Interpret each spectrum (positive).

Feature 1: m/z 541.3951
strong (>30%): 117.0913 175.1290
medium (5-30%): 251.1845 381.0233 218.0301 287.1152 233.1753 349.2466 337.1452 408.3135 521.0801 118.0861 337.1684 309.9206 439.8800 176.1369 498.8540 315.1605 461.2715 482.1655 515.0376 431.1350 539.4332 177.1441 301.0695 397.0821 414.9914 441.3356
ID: [M+H]+ of C27H56O10, probably PPG (9), CC(O)COC(C)COC(C)COC(C)COC(C)COC(C)COC(C)COC(C)COC(C)CO. Likely class: Organooxygen compounds. (p = 0.85). Eluted at 276 s.
Peak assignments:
  251.1845 C12H27O5+
  233.1753 C12H25O4+
  117.0913 C6H13O2+
Structure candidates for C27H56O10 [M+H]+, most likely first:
  PPG (9), CC(O)COC(C)COC(C)COC(C)COC(C)COC(C)COC(C)COC(C)COC(C)CO, p=85%
  not listed, p=15%

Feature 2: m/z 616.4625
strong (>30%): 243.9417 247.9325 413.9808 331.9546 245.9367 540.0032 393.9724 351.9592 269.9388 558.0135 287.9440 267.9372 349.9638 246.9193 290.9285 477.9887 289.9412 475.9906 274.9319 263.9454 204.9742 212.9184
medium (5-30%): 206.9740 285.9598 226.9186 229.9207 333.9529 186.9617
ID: Tentative composition C30H66NO11+. This scan alone may not settle the call. Much of the strong signal is not assigned to this ion. Eluted at 293 s.

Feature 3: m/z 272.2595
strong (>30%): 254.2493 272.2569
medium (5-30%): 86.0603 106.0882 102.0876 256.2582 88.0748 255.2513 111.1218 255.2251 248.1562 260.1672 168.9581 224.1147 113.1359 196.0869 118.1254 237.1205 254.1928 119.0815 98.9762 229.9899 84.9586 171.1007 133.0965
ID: Likely formula C16H33NO2 ([M+H]+, ion C16H34NO2+). (p = 0.75). Eluted at 290 s.
Peak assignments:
  272.2569 precursor
  254.2493 C16H32NO+ (H2O lost)
  88.0748 C4H10NO+
  86.0603 C4H8NO+

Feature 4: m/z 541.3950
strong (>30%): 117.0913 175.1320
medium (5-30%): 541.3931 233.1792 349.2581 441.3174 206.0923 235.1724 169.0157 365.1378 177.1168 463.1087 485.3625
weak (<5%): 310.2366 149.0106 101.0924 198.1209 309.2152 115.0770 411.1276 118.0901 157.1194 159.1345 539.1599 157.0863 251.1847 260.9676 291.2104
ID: [M+H]+ of C27H56O10, probably PPG (9), CC(O)COC(C)COC(C)COC(C)COC(C)COC(C)COC(C)COC(C)COC(C)CO. Likely class: Organooxygen compounds. (p = 0.85). Eluted at 277 s.
Peak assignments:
  541.3931 precursor
  349.2581 C18H37O6+
  291.2104 C22H27+
  251.1847 C12H27O5+
  175.1320 C9H19O3+
  157.0863 C8H13O3+
  117.0913 C6H13O2+
Structure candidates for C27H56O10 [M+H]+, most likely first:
  PPG (9), CC(O)COC(C)COC(C)COC(C)COC(C)COC(C)COC(C)COC(C)COC(C)CO, p=85%
  not listed, p=15%

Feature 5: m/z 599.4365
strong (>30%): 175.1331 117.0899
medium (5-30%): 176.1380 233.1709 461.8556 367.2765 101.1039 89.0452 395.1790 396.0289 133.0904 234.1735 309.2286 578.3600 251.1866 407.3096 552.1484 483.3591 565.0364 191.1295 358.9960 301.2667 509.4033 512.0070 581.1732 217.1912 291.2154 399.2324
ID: [M+H]+ of C30H62O11; best candidate, uncertain: PPG (10), CC(O)COC(C)COC(C)COC(C)COC(C)COC(C)COC(C)COC(C)COC(C)COC(C)CO. Likely class: Organooxygen compounds. (p = 0.54). Eluted at 295 s.
Peak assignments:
  509.4033 C27H57O8+ (C3H6O3 lost)
  309.2286 C15H33O6+
  291.2154 C15H31O5+
  251.1866 C12H27O5+
  175.1331 C9H19O3+
  117.0899 C6H13O2+
Structure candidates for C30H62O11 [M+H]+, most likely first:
  PPG (10), CC(O)COC(C)COC(C)COC(C)COC(C)COC(C)COC(C)COC(C)COC(C)COC(C)CO, p=54%
  CC(O)COC(C)COC(C)COC(C)COC(C)COCC(C)OCC(C)OCC(C)OCC(C)OCC(C)O, p=19%
  not listed, p=27%

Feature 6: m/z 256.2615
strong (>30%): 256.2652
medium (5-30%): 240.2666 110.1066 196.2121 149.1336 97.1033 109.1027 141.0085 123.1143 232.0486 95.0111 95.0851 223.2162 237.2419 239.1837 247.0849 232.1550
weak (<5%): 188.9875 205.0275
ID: Tentative composition C16H34NO+. This scan alone may not settle the call. Eluted at 273 s.

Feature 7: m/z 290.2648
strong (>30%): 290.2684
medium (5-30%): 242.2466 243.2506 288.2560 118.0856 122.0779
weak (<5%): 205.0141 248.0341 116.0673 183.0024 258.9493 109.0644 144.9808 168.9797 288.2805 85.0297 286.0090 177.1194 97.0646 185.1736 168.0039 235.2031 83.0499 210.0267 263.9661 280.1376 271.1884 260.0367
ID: Fragments with one fitting formula: 85.0297 C4H5O2+, 83.0499 C5H7O+. No confident formula. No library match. Eluted at 290 s.

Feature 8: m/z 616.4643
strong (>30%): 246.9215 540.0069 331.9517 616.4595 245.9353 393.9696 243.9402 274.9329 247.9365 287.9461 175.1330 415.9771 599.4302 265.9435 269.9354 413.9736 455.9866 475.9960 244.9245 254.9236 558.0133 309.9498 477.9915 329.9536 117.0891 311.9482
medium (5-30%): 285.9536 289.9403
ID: Tentative composition C30H66NO11+. This scan alone may not settle the call. Much of the strong signal is not assigned to this ion. Eluted at 295 s.

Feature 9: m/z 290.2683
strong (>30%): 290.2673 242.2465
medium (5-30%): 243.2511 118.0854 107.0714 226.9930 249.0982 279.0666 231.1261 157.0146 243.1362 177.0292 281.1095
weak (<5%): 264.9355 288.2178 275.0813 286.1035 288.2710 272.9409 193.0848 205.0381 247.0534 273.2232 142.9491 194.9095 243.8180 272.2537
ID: Tentative composition C16H36NO3+. This scan alone may not settle the call. Eluted at 286 s.

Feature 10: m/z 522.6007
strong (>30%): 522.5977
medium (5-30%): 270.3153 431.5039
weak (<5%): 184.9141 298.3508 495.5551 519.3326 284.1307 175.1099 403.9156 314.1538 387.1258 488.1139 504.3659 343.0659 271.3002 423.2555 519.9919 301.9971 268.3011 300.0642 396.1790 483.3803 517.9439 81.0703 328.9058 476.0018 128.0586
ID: Tentative composition C36H76N+. This scan alone may not settle the call. Eluted at 276 s.

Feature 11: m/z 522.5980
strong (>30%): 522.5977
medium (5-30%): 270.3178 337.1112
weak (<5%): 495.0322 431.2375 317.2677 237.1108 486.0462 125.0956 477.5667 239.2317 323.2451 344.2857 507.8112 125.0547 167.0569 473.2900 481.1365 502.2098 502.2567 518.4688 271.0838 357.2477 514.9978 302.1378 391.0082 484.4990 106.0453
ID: Tentative composition C36H76N+. Eluted at 277 s.

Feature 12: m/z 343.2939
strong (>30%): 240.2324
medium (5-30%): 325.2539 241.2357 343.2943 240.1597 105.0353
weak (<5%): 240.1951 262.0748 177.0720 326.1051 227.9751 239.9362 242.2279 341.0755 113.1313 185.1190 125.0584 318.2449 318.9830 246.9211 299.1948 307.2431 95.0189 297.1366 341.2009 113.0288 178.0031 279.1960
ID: The ion is C19H39N2O3+. This scan alone may not settle the call. (p = 0.96). Eluted at 280 s.
Peak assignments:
  343.2943 precursor
  240.2324 C15H30NO+
  240.1951 C14H26NO2+

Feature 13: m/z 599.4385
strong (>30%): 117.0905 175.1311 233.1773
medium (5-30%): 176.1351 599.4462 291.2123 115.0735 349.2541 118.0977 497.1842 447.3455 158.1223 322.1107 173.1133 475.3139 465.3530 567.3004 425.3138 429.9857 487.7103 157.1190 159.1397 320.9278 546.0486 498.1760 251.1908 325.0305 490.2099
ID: [M+H]+ of C30H62O11, probably PPG (10), CC(O)COC(C)COC(C)COC(C)COC(C)COC(C)COC(C)COC(C)COC(C)COC(C)CO. Eluted at 296 s.

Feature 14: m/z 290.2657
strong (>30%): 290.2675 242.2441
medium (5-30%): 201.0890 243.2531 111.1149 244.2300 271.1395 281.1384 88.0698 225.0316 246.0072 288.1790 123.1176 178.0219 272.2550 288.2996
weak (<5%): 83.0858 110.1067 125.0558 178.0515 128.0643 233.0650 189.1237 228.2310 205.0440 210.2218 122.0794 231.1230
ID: Fragments with one fitting formula: 83.0858 C6H11+. No confident formula. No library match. Eluted at 284 s.

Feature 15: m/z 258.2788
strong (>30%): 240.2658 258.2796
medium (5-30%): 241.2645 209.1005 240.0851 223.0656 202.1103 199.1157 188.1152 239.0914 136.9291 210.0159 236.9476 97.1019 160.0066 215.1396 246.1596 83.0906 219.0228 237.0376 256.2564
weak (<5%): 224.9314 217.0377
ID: Tentative composition C16H36NO+. Eluted at 272 s.

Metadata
Acquired on: impact
Sample: run type: blank; method: C18 reverse phase, ESI positive, Maxis Impact HD
Project: Malawi Legume Study
Repository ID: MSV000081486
